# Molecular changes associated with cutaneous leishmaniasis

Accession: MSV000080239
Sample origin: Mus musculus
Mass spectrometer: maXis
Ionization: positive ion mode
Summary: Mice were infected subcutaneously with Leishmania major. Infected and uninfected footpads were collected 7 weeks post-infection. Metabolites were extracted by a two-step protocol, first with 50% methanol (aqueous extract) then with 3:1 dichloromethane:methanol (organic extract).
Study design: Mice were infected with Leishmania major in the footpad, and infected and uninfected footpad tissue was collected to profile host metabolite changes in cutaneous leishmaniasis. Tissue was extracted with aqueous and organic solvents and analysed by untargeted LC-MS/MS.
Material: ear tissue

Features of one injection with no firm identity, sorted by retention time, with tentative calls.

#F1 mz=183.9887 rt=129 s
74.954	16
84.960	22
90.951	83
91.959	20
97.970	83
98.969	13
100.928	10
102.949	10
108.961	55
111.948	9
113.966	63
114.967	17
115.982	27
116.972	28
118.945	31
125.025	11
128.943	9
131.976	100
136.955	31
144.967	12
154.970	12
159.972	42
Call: Likely inorganic or metal-containing ion. Estimated probability 0.80.

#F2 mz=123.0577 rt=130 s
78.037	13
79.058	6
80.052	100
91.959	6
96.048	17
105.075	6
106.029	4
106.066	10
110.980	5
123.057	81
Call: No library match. No confident formula. Mass differences fit HCN to 96.048, HNCO to 80.052, CH3NO to 78.037.

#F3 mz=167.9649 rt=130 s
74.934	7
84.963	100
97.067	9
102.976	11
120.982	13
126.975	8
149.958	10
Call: Likely inorganic or metal-containing ion. Estimated probability 0.80.

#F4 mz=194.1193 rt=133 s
78.998	3
89.042	5
90.956	4
93.062	5
103.061	7
105.047	3
105.072	4
106.077	13
107.051	60
107.086	3
108.042	3
108.049	4
109.060	8
125.013	5
135.045	100 <C8H7O2+ loss of C3H9N>
136.050	6
151.956	4
152.957	4
153.067	4
169.965	4
170.915	3
194.122	38
Call: Composition C11H16NO2+; not identified further. A better scan would help confirm this. Estimated probability 0.92.

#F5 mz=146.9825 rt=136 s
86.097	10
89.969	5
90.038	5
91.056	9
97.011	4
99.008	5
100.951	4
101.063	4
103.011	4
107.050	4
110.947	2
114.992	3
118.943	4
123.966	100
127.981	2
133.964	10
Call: Likely inorganic or metal-containing ion. A better scan would help confirm this. Estimated probability 0.74.

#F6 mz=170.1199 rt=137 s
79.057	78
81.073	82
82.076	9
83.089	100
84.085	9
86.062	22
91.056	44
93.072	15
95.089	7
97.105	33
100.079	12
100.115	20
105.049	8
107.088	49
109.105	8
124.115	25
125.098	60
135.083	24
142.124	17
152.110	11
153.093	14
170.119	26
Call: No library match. No confident formula. Mass differences fit H2O + NH3 to 135.083, CH3NO to 125.098, CH2O2 to 124.115, C3H9NO2 to 79.057.

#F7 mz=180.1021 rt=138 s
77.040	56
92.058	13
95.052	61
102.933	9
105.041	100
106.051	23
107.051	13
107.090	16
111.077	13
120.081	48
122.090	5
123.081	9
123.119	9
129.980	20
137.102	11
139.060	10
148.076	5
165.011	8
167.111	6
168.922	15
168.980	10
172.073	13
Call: Ion C10H14NO2+, likely [M+H]+ of C10H13NO2; structure open. Much of the strong signal is not assigned to this ion.

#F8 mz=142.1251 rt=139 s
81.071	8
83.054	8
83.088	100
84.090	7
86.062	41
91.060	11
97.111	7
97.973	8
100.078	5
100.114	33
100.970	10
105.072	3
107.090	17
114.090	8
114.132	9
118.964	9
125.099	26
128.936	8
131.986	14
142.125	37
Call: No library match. No confident formula. Mass differences fit NH3 to 125.099, C2H2O to 100.114, C4H8 to 86.062. Small ions: 81.071 C6H9+.
